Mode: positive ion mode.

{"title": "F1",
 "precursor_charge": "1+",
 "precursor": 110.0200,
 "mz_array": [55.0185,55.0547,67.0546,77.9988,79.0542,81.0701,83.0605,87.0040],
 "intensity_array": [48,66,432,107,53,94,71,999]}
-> Reads as magnesium adduct ion (MgC2H4N3O+). A better scan would help confirm this. Confidence 0.90. It comes off at 244 s.

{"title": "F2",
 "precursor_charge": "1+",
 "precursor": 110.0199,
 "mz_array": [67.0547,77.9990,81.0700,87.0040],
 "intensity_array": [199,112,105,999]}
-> Reads as magnesium adduct ion (MgC2H4N3O+). A better scan would help confirm this. Confidence 0.90. It comes off at 276 s.

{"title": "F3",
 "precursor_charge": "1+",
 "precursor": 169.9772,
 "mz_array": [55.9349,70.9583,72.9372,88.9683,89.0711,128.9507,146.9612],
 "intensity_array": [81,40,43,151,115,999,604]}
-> Likely inorganic or metal-containing ion. Confidence 0.80. It comes off at 260 s.

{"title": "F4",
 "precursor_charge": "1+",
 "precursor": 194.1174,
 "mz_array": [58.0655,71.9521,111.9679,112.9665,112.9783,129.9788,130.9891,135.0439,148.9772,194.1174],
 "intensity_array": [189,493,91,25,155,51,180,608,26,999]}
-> Likely formula C11H16NO2 ([M]+, ion C11H16NO2+). It comes off at 258 s.

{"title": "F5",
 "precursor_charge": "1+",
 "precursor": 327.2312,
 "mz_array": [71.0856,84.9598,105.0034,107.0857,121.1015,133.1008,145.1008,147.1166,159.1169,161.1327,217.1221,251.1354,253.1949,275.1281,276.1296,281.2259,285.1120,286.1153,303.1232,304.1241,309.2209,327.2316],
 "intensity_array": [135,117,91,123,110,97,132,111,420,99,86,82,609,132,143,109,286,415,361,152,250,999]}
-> Ion formula probably C22H31O2+. Confidence 0.90. It comes off at 251 s.
Peak formulas, by exact mass: 71.0856 C5H11+; 107.0857 C8H11+; 121.1015 C9H13+; 133.1008 C10H13+ loss of C12H18O2; 145.1008 C11H13+ loss of C11H18O2; 147.1166 C11H15+ loss of C11H16O2; 159.1169 C12H15+ loss of C10H16O2; 161.1327 C12H17+ loss of C10H14O2; 217.1221 C14H17O2+ loss of C8H14; 253.1949 C19H25+ loss of C3H6O2; 281.2259 C21H29+ loss of CH2O2; 309.2209 C22H29O+ loss of H2O; 327.2316 C22H31O2+ (precursor)

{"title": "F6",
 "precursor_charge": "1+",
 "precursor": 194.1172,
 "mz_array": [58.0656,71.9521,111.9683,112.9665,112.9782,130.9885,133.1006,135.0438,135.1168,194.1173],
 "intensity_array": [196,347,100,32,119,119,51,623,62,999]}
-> Likely formula C11H16NO2 ([M]+, ion C11H16NO2+). Confidence 0.80. It comes off at 269 s.
Peak formulas, by exact mass: 58.0656 C3H8N+ loss of C8H8O2; 133.1006 C10H13+ loss of CH3NO2; 135.0438 C8H7O2+ loss of C3H9N; 135.1168 C10H15+ loss of CHNO2; 194.1173 C11H16NO2+ (precursor)
Structure candidates for C11H16NO2 [M]+, most likely first: (4-carboxyphenyl)methyl-trimethylazanium, C[N+](C)(C)Cc1ccc(C(=O)O)cc1, p=48%; (3-carboxyphenyl)methyl-trimethylazanium, C[N+](C)(C)Cc1cccc(C(=O)O)c1, p=3%; something else, p=49%

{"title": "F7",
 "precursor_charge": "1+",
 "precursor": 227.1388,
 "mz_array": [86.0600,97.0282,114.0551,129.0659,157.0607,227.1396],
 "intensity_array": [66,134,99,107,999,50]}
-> [M+H]+ of C11H18N2O3, probably pentobarbital, CCCC(C)C1(CC)C(=O)NC(=O)NC1=O. Likely class: Diazines. Confidence 0.83. It comes off at 267 s.
Peak formulas, by exact mass: 86.0600 C4H8NO+ loss of C7H11NO2; 97.0282 C5H5O2+ loss of C6H14N2O; 114.0551 C5H8NO2+ loss of C6H11NO; 129.0659 C5H9N2O2+ loss of C6H10O; 157.0607 C6H9N2O3+ (piece *C1(CC)C(=O)NC(=O)NC1=O); 227.1396 C11H19N2O3+ (precursor)
Structure candidates for C11H18N2O3 [M+H]+, most likely first: pentobarbital, CCCC(C)C1(CC)C(=O)NC(=O)NC1=O, p=83%; 5-ethyl-5-pentan-3-yl-1,3-diazinane-2,4,6-trione, CCC(CC)C1(CC)C(=O)NC(=O)NC1=O, p=4%; Amobarbital, CCC1(CCC(C)C)C(=O)N=C(O)NC1=O, p=3%; something else, p=10%

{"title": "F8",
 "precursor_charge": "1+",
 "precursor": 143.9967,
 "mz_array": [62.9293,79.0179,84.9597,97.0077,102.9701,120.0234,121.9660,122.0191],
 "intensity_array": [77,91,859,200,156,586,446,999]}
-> Likely inorganic or metal-containing ion. A better scan would help confirm this. Confidence 0.78. It comes off at 247 s.

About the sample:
Organism: Rattus
Mass spectrometer: Q Exactive
Preparation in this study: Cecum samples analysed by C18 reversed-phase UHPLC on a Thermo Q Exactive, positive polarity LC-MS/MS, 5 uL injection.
Material: cecum
Method: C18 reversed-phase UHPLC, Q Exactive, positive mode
Title: SEED - Rat Cecum
Accession: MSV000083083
